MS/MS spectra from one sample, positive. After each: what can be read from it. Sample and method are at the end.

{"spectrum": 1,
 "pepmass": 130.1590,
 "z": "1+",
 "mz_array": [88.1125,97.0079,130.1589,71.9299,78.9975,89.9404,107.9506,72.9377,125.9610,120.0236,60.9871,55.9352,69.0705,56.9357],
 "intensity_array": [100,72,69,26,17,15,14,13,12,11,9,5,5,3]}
Composition C8H20N+; not identified further. Much of the strong signal is not assigned to this ion. Retention 1299 s. CE 55.

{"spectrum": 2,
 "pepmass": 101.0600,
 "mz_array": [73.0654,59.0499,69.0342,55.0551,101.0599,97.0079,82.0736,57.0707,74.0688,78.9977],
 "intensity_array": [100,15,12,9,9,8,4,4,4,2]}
Best ion formula, uncertain: C5H9O2+. Estimated probability 0.70. Retention 1300 s. CE 55.
Peak formulas, by exact mass: m/z 55.0551 C4H7+ (CH2O2 lost); m/z 59.0499 C3H7O+ (C2H2O lost); m/z 69.0342 C4H5O+ (CH4O lost); m/z 73.0654 C4H9O+ (CO lost); m/z 101.0599 C5H9O2+ (precursor)
Possible structures for C5H8O2 [M+H]+ (probability): Acetylacetone, CC(=O)CC(C)=O: 0.28; none of these: 0.72

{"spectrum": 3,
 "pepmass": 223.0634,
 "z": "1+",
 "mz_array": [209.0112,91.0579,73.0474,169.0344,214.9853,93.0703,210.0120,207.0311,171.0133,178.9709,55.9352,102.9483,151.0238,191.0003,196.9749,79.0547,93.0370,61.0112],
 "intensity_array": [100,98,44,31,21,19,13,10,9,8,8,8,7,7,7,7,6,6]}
Low-mass fragments fit 93.0703 C7H9+, 79.0547 C6H7+. Retention 1304 s. CE 55.

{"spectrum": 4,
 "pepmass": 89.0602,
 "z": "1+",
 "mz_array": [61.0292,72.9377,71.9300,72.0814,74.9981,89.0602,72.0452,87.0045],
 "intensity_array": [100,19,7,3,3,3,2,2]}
C4H9O2+; most likely C4H8O2 as [M+H]+. No structure assigned. Estimated probability 0.73. Retention 1306 s. CE 55.
Peak formulas, by exact mass: m/z 61.0292 C2H5O2+ (C2H4 lost); m/z 89.0602 C4H9O2+ (precursor)
Possible structures for C4H8O2 [M+H]+ (probability): Ethyl acetate, CCOC(C)=O: 0.24; 2-methyloxetan-2-ol, CC1(O)CCO1: 0.05; 2-methoxy-3-methyloxirane, COC1OC1C: 0.04; none of these: 0.67

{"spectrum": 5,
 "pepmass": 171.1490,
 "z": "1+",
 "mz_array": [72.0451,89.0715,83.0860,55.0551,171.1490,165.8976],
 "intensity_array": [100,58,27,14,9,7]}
C9H19N2O+; most likely C9H18N2O as [M+H]+. No structure assigned. Estimated probability 0.90. Retention 1308 s. CE 55.
Peak formulas, by exact mass: m/z 55.0551 C4H7+; m/z 72.0451 C3H6NO+ (C6H13N lost); m/z 83.0860 C6H11+ (C3H8N2O lost); m/z 89.0715 C3H9N2O+ (C6H10 lost); m/z 171.1490 C9H19N2O+ (precursor)
Possible structures for C9H18N2O [M+H]+ (probability): 3-Cyclohexyl-1,1-dimethylurea, CN(C)C(=O)NC1CCCCC1: 0.28; none of these: 0.72

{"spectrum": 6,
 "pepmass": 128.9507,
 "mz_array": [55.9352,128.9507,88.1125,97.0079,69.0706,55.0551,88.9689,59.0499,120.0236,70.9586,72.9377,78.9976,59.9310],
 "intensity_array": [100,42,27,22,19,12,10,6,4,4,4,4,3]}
Reads as iron adduct ion (FeC2H3NO2+). Estimated probability 0.97. Retention 1314 s. CE 55.

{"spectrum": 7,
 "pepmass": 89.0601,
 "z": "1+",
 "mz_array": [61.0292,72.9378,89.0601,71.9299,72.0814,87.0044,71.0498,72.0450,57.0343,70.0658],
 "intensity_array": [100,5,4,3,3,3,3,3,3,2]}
C4H9O2+; most likely C4H8O2 as [M+H]+. No structure assigned. Estimated probability 0.73. Retention 1316 s. CE 55.
Peak formulas, by exact mass: m/z 61.0292 C2H5O2+ (C2H4 lost); m/z 89.0601 C4H9O2+ (precursor)
Possible structures for C4H8O2 [M+H]+ (probability): Ethyl acetate, CCOC(C)=O: 0.24; 2-methyloxetan-2-ol, CC1(O)CCO1: 0.05; 2-methoxy-3-methyloxirane, COC1OC1C: 0.04; none of these: 0.67

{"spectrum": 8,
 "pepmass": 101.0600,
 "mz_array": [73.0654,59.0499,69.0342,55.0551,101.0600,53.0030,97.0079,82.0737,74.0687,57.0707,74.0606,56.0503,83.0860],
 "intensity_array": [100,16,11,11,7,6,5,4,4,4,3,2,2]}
Best ion formula, uncertain: C5H9O2+. Estimated probability 0.70. Retention 1318 s. CE 55.
Peak formulas, by exact mass: m/z 53.0030 C3HO+ (C2H8O lost); m/z 55.0551 C4H7+ (CH2O2 lost); m/z 59.0499 C3H7O+ (C2H2O lost); m/z 69.0342 C4H5O+ (CH4O lost); m/z 73.0654 C4H9O+ (CO lost); m/z 101.0600 C5H9O2+ (precursor)
Possible structures for C5H8O2 [M+H]+ (probability): Acetylacetone, CC(=O)CC(C)=O: 0.28; none of these: 0.72

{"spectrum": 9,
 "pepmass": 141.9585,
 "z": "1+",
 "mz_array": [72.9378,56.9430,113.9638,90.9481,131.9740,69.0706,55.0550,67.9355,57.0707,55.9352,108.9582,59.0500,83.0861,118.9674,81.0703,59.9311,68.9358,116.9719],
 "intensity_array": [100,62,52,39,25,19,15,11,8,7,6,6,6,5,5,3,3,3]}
Likely inorganic or metal-containing ion. Estimated probability 0.80. Retention 1319 s. CE 55.

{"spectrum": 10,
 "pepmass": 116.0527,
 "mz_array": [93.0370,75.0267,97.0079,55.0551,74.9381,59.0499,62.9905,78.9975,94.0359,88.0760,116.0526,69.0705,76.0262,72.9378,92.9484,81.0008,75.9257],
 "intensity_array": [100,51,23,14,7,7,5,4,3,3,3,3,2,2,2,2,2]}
Best ion formula, uncertain: C5H10NS+. Much of the strong signal is not assigned to this ion. Retention 1320 s. CE 55.

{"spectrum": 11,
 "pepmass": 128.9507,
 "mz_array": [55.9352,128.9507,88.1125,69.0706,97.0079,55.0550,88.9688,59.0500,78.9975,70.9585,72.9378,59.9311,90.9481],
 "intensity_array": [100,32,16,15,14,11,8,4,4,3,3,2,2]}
Reads as iron adduct ion (FeC2H3NO2+). Estimated probability 0.97. Retention 1324 s. CE 55.

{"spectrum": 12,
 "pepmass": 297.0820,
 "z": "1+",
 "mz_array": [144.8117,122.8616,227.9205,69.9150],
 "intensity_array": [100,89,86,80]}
Likely siloxane background ion. This scan alone may not settle the call. Estimated probability 0.93. Retention 1325 s. CE 55.

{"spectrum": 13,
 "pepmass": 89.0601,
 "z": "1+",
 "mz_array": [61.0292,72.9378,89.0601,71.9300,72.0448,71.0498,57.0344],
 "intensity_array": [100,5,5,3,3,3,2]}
C4H9O2+; most likely C4H8O2 as [M+H]+. No structure assigned. Estimated probability 0.73. Retention 1325 s. CE 55.
Peak formulas, by exact mass: m/z 61.0292 C2H5O2+ (C2H4 lost); m/z 89.0601 C4H9O2+ (precursor)
Possible structures for C4H8O2 [M+H]+ (probability): Ethyl acetate, CCOC(C)=O: 0.24; 2-methyloxetan-2-ol, CC1(O)CCO1: 0.05; 2-methoxy-3-methyloxirane, COC1OC1C: 0.04; none of these: 0.67

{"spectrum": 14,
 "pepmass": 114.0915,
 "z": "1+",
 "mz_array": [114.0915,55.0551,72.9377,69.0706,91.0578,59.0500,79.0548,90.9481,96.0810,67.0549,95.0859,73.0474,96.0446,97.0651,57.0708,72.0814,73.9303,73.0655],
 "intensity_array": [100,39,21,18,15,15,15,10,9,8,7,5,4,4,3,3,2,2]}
C6H12NO+; most likely C6H11NO as [M+H]+. No structure assigned. Estimated probability 0.84. Retention 1327 s. CE 55.
Peak formulas, by exact mass: m/z 55.0551 C4H7+ (C2H5NO lost); m/z 57.0708 C4H9+ (C2H3NO lost); m/z 59.0500 C3H7O+ (C3H5N lost); m/z 67.0549 C5H7+ (CH5NO lost); m/z 69.0706 C5H9+ (CH3NO lost); m/z 72.0814 C4H10N+ (C2H2O lost); m/z 73.0655 C4H9O+ (C2H3N lost); m/z 79.0548 C6H7+ (H2O + NH3 lost); m/z 96.0810 C6H10N+ (H2O lost); m/z 97.0651 C6H9O+ (NH3 lost); m/z 114.0915 C6H12NO+ (precursor)
Possible structures for C6H11NO [M+H]+ (probability): Caprolactam, OC1=NCCCCC1: 0.30; none of these: 0.70

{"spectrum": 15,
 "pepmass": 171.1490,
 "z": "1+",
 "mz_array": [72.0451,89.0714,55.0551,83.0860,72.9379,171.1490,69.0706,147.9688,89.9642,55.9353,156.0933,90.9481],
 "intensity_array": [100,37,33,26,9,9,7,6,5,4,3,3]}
Tentatively 3-Cyclohexyl-1,1-dimethylurea, CN(C)C(=O)NC1CCCCC1 (C9H18N2O, [M+H]+). Estimated probability 0.69. Retention 1329 s. CE 55.
Peak formulas, by exact mass: m/z 55.0551 C4H7+; m/z 69.0706 C5H9+; m/z 72.0451 C3H6NO+ (C6H13N lost); m/z 83.0860 C6H11+ (C3H8N2O lost); m/z 89.0714 C3H9N2O+ (C6H10 lost); m/z 171.1490 C9H19N2O+ (precursor)
Possible structures for C9H18N2O [M+H]+ (probability): 3-Cyclohexyl-1,1-dimethylurea, CN(C)C(=O)NC1CCCCC1: 0.69; none of these: 0.31

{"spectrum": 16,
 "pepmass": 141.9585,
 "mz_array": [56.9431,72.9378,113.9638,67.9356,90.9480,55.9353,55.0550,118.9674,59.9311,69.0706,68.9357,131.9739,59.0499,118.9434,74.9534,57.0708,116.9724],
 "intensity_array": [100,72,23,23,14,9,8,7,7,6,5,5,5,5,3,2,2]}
Likely inorganic or metal-containing ion. Estimated probability 0.80. Retention 1329 s. CE 55.

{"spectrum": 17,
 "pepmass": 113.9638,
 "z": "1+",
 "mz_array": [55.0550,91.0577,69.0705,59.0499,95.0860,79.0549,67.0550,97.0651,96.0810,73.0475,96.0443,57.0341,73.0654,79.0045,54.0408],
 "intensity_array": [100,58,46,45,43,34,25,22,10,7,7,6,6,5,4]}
Reads as iron adduct ion (FeC2H4NO+). This scan alone may not settle the call. Estimated probability 0.93. Retention 1330 s. CE 55.

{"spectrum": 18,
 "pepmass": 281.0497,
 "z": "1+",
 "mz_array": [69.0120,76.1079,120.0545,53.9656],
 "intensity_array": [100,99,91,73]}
Likely siloxane background ion. This scan alone may not settle the call. Estimated probability 0.90. Retention 1332 s. CE 55.

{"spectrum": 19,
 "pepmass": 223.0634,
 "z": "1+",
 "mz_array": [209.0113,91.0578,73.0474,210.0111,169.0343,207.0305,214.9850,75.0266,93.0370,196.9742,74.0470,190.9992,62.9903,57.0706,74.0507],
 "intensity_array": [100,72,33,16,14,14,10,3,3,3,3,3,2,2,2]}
Likely metal adduct ion. Estimated probability 0.55. Retention 1333 s. CE 55.

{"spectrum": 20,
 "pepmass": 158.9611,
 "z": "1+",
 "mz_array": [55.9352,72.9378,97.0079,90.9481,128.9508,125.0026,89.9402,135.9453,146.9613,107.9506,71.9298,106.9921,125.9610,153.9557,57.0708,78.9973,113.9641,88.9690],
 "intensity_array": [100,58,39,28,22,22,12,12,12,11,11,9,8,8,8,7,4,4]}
Likely inorganic or metal-containing ion. Estimated probability 0.80. Retention 1335 s. CE 55.

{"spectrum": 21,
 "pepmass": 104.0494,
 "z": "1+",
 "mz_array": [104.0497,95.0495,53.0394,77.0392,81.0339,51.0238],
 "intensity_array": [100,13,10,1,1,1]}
Best ion formula, uncertain: C7H6N+. This spectrum alone may not be enough to confirm it. Retention 1336 s. CE 55.

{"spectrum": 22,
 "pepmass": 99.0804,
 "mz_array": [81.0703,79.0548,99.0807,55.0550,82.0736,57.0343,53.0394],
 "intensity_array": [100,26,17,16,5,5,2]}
C6H11O+; most likely C6H10O as [M+H]+. No structure assigned. Estimated probability 0.79. Retention 1336 s. CE 55.
Peak formulas, by exact mass: m/z 55.0550 C4H7+ (C2H4O lost); m/z 57.0343 C3H5O+ (C3H6 lost); m/z 81.0703 C6H9+ (H2O lost); m/z 99.0807 C6H11O+ (precursor)
Possible structures for C6H10O [M+H]+ (probability): Cyclohexanone, O=C1CCCCC1: 0.25; 3-methylcyclopentanone, CC1CCC(=O)C1: 0.08; 4-hexen-3-one, CC=CC(=O)CC: 0.07; none of these: 0.60

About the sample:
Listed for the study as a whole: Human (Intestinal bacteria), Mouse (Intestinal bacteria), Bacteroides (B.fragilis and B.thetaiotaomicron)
Mass spectrometer: Thermo Q-Exactive HF
Material: culture medium supernatant
Method: Fmoc-derivatization-LC-HRMS
Treatment: 13C-labelled inulin tracer
Time: 24 h
Dataset: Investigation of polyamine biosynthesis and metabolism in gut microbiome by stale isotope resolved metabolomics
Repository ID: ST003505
